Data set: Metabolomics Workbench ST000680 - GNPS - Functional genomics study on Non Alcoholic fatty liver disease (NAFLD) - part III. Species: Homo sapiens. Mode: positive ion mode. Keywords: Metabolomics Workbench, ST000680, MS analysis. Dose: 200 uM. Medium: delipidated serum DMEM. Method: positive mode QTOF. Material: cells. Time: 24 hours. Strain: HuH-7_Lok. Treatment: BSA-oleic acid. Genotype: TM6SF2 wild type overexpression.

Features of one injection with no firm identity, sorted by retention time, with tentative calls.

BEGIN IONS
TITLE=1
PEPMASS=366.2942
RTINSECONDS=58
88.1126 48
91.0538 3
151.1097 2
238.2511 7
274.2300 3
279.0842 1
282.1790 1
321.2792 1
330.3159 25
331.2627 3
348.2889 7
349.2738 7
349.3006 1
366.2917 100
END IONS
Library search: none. No confident formula. By mass alone: 91.0538 C7H7+, 88.1126 C5H14N+.

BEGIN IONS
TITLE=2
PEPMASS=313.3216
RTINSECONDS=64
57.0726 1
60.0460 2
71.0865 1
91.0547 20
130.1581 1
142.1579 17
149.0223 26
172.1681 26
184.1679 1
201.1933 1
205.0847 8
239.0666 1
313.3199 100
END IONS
Best ion formula, uncertain: C19H41N2O+. This scan alone may not settle the call.

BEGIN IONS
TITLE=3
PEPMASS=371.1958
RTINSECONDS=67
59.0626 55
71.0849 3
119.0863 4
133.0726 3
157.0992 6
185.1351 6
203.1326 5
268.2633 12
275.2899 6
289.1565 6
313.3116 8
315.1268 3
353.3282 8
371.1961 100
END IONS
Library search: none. No confident formula. By mass alone: 119.0863 C9H11+, 71.0849 C5H11+.

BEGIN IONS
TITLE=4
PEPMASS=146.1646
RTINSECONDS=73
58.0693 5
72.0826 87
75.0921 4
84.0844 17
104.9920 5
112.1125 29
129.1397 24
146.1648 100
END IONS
Best ion formula, uncertain: C7H20N3+. This spectrum alone may not be enough to confirm it. Much of the strong signal is not assigned to this ion.

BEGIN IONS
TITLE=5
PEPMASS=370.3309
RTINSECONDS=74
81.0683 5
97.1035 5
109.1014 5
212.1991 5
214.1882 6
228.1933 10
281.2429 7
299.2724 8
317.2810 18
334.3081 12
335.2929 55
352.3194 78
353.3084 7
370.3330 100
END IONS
Best ion formula, uncertain: C22H44NO3+. This scan alone may not settle the call. Confidence 0.85.
Peaks: 109.1014: C8H13+ | 299.2724: C22H35+ | 335.2929: C22H39O2+ | 352.3194: C22H42NO2+ | 370.3330: C22H44NO3+ precursor

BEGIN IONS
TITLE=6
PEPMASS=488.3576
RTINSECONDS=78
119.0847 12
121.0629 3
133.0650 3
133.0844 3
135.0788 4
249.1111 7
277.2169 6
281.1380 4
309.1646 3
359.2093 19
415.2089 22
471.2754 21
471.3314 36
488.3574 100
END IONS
Best ion formula, uncertain: C26H50NO7+. This scan alone may not settle the call.

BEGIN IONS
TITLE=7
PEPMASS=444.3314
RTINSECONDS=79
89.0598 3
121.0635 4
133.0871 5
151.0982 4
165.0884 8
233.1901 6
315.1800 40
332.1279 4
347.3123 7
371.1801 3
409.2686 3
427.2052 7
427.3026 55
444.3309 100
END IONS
Tentatively CC(C)(C)CC(C)(C)c1ccc(OCCOCCOCCOCCOCCO)cc1 (C24H42O6, [M+NH4]+). This scan alone may not settle the call. Confidence 0.66.
Possible structures for C24H42O6 [M+NH4]+ (probability): CC(C)(C)CC(C)(C)c1ccc(OCCOCCOCCOCCOCCO)cc1: 66% | none of these: 34%
Peaks: 233.1901: C16H25O+ | 315.1800: C16H27O6+ | 427.3026: C24H43O6+ | 444.3309: C24H46NO6+ precursor

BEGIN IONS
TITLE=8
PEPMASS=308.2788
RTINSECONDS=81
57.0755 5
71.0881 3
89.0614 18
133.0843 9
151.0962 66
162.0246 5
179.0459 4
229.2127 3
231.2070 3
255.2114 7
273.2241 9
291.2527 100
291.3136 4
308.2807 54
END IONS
Best ion formula, uncertain: C16H38NO4+. This spectrum alone may not be enough to confirm it. Confidence 0.53.
Possible structures for C16H34O4 [M+NH4]+ (probability): 2-[2-(2-decoxyethoxy)ethoxy]ethanol, CCCCCCCCCCOCCOCCOCCO: 18% | 2-[2-(2-decan-2-yloxyethoxy)ethoxy]ethanol, CCCCCCCCC(C)OCCOCCOCCO: 8% | none of these: 74%
Peaks: 151.0962: C6H15O4+ | 291.2527: C16H35O4+ | 308.2807: C16H38NO4+ precursor

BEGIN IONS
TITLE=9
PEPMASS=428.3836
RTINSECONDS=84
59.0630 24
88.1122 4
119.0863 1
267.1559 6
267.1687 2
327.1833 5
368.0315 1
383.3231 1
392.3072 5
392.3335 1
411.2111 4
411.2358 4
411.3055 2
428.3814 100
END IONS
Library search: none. No confident formula. By mass alone: 119.0863 C9H11+, 88.1122 C5H14N+.

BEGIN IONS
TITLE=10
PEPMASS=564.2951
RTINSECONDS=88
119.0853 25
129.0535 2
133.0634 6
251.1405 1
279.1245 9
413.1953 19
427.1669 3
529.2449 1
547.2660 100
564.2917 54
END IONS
Best ion formula, uncertain: C33H42NO7+. Confidence 0.57.
Peaks: 119.0853: C9H11+ | 413.1953: C24H29O6+ | 547.2660: C33H39O7+ | 564.2917: C33H42NO7+ precursor

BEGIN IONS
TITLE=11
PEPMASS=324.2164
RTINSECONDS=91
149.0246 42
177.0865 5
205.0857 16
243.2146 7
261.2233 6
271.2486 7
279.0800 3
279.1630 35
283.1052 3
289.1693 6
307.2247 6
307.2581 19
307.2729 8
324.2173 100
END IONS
Ion formula C18H30NO4+; adduct and structure open. This scan alone may not settle the call.

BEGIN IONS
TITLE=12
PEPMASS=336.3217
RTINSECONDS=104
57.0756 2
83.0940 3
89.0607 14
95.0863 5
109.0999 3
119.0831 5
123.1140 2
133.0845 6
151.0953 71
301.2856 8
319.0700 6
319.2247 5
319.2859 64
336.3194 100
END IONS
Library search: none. No confident formula. Neutral losses: H2O + NH3 to 301.2856. By mass alone: 95.0863 C7H11+, 89.0607 C4H9O2+. Often a marker: 89.0607 (polyethylene glycol unit); isomers are possible.

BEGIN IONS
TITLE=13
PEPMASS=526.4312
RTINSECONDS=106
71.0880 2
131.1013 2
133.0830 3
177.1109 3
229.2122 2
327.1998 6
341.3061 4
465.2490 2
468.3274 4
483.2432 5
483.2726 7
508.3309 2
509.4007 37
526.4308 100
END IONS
Best ion formula, uncertain: C27H60NO8+. This scan alone may not settle the call.

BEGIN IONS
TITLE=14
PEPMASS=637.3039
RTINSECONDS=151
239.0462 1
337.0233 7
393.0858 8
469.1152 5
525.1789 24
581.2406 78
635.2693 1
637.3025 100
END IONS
Best ion formula, uncertain: C33H51O8P2+. Another ion of the same compound would help confirm this. Confidence 0.76.
Peaks: 337.0233: C11H15O8P2+ | 393.0858: C15H23O8P2+ | 469.1152: C21H27O8P2+ | 525.1789: C25H35O8P2+ | 581.2406: C29H43O8P2+ | 637.3025: C33H51O8P2+ precursor

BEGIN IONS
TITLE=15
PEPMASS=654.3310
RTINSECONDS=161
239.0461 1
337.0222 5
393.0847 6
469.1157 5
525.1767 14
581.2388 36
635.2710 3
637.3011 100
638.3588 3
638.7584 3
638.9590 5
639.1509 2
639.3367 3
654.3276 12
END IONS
Best ion formula, uncertain: C33H54NO8P2+. This spectrum alone may not be enough to confirm it.

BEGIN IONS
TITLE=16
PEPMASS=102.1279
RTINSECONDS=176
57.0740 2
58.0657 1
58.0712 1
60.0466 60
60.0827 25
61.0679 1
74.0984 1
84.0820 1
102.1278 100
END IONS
Best ion formula, uncertain: C6H16N+.

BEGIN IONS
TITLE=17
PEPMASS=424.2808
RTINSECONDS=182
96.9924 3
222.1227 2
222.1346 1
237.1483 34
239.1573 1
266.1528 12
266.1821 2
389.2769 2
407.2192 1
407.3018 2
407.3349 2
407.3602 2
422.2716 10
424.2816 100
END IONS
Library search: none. Formula candidates: C27H38NO3+, score 0.15.

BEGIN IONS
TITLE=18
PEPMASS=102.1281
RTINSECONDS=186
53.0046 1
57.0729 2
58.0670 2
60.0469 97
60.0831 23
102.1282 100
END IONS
Best ion formula, uncertain: C6H16N+.

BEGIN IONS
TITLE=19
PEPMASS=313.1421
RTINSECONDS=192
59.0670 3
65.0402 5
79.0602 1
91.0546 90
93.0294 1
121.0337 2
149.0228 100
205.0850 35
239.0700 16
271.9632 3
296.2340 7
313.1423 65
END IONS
[M+H]+ of C19H20O4; probably Benzyl butyl phthalate, CCCCOC(=O)c1ccccc1C(=O)OCc1ccccc1 or a near isomer. Confidence 0.81.
Possible structures for C19H20O4 [M+H]+ (probability): Benzyl butyl phthalate, CCCCOC(=O)c1ccccc1C(=O)OCc1ccccc1: 48% | none of these: 52%
Peaks: 91.0546: C7H7+ | 149.0228: C8H5O3+ | 205.0850: C12H13O3+ | 239.0700: C15H11O3+ | 313.1423: C19H21O4+ precursor

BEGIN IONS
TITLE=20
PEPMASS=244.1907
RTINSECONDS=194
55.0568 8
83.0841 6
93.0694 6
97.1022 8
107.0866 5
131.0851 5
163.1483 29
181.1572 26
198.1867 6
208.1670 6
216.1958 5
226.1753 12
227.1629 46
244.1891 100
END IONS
Best ion formula, uncertain: C13H26NO3+. This scan alone may not settle the call. Confidence 0.86.
Peaks: 93.0694: C7H9+ | 97.1022: C7H13+ | 131.0851: C10H11+ | 163.1483: C12H19+ | 216.1958: C12H26NO2+ | 227.1629: C13H23O3+ | 244.1891: C13H26NO3+ precursor

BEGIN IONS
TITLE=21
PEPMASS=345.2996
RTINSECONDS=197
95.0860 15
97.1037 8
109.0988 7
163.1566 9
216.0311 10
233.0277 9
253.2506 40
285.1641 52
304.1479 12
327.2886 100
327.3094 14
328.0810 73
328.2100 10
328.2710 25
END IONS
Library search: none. No confident formula. Neutral losses: H2O to 327.2886. By mass alone: 95.0860 C7H11+.

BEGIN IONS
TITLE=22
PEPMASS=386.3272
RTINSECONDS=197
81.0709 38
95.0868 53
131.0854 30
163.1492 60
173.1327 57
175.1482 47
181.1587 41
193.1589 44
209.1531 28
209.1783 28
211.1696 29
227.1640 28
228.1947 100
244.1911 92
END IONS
Best ion formula, uncertain: C22H44NO4+. This scan alone may not settle the call. Confidence 0.64.
Peaks: 81.0709: C6H9+ | 131.0854: C10H11+ | 163.1492: C12H19+ | 173.1327: C13H17+ | 175.1482: C13H19+ | 181.1587: C12H21O+ | 193.1589: C13H21O+ | 209.1531: C13H21O2+ | 211.1696: C13H23O2+ | 227.1640: C13H23O3+ | 228.1947: C13H26NO2+ | 244.1911: C13H26NO3+

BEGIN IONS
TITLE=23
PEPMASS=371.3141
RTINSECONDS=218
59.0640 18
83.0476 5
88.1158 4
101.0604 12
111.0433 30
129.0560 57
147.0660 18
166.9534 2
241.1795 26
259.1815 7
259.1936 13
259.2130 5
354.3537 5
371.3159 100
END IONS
Ion formula C22H43O4+; adduct and structure open. Another ion of the same compound would help confirm this.

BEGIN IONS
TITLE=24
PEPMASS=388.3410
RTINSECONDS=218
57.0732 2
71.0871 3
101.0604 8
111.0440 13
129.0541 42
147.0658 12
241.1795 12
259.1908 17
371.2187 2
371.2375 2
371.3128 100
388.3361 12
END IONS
Ion formula C22H46NO4+; adduct and structure open.

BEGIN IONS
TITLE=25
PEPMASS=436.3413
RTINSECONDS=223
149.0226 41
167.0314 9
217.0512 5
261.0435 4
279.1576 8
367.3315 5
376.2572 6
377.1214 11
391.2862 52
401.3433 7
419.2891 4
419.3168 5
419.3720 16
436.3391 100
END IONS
Best ion formula, uncertain: C26H46NO4+. Another ion of the same compound would help confirm this. Confidence 0.72.
Peaks: 149.0226: C8H5O3+ | 279.1576: C16H23O4+ | 391.2862: C24H39O4+ | 419.3168: C26H43O4+ | 436.3391: C26H46NO4+ precursor

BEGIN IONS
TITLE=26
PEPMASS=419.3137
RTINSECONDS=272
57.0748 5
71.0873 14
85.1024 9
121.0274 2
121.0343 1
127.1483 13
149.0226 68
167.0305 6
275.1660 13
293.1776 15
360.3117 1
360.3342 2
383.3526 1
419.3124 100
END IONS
Best ion formula, uncertain: C26H43O4+. This spectrum alone may not be enough to confirm it. Confidence 0.76.
Possible structures for C26H42O4 [M+H]+ (probability): Diisononyl phthalate, CC(C)CCCCCCOC(=O)c1ccccc1C(=O)OCCCCCCC(C)C: 22% | Maxacalcitol, C=C1C(=CC=C2CCCC3(C)C2CCC3C(C)OCCC(C)(C)O)CC(O)CC1O: 17% | Bis(3,5,5-trimethylhexyl) phthalate, CC(CCOC(=O)c1ccccc1C(=O)OCCC(C)CC(C)(C)C)CC(C)(C)C: 6% | Dinonyl phthalate, CCCCCCCCCOC(=O)c1ccccc1C(=O)OCCCCCCCCC: 5% | CC(C)CCCCCCCOC(=O)c1ccccc1C(=O)OCCCCCC(C)C: 3% | none of these: 47%
Peaks: 127.1483: C9H19+ | 149.0226: C8H5O3+ | 275.1660: C17H23O3+ | 419.3124: C26H43O4+ precursor

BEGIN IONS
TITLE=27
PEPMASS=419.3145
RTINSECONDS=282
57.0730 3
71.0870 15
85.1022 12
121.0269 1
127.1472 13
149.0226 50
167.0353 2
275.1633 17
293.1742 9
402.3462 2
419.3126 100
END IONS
[M+H]+ of C26H42O4; probably Diisononyl phthalate, CC(C)CCCCCCOC(=O)c1ccccc1C(=O)OCCCCCCC(C)C or a near isomer. Likely class: Benzene and substituted derivatives. Confidence 0.76.
Possible structures for C26H42O4 [M+H]+ (probability): Diisononyl phthalate, CC(C)CCCCCCOC(=O)c1ccccc1C(=O)OCCCCCCC(C)C: 76% | Bis(3,5,5-trimethylhexyl) phthalate, CC(CCOC(=O)c1ccccc1C(=O)OCCC(C)CC(C)(C)C)CC(C)(C)C: 8% | none of these: 16%
Peaks: 85.1022: C6H13+ | 127.1472: C9H19+ | 149.0226: C8H5O3+ | 275.1633: C17H23O3+ | 293.1742: C17H25O4+ | 419.3126: C26H43O4+ precursor

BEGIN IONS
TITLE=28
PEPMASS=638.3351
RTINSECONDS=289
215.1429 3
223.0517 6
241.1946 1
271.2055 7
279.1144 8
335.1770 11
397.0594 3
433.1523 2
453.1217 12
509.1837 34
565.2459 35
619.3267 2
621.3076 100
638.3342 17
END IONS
Best ion formula, uncertain: C33H54NO7P2+. Confidence 0.59.
Possible structures for C33H50O7P2 [M+NH4]+ (probability): CC(C)(C)c1ccc(OP2OCC3(CO2)COP(=O)(Oc2ccc(C(C)(C)C)cc2C(C)(C)C)OC3)c(C(C)(C)C)c1: 39% | none of these: 61%
Peaks: 223.0517: C11H12O3P+ | 271.2055: C19H27O+ | 279.1144: C15H20O3P+ | 335.1770: C19H28O3P+ | 453.1217: C21H27O7P2+ | 509.1837: C25H35O7P2+ | 565.2459: C29H43O7P2+ | 621.3076: C33H51O7P2+ | 638.3342: C33H54NO7P2+ precursor

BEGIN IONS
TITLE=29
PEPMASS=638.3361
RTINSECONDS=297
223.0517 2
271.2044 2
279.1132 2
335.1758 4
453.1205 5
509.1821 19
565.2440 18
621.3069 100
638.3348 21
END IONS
Best ion formula, uncertain: C33H54NO7P2+. Confidence 0.59.
Possible structures for C33H50O7P2 [M+NH4]+ (probability): CC(C)(C)c1ccc(OP2OCC3(CO2)COP(=O)(Oc2ccc(C(C)(C)C)cc2C(C)(C)C)OC3)c(C(C)(C)C)c1: 39% | none of these: 61%
Peaks: 453.1205: C21H27O7P2+ | 509.1821: C25H35O7P2+ | 621.3069: C33H51O7P2+ | 638.3348: C33H54NO7P2+ precursor
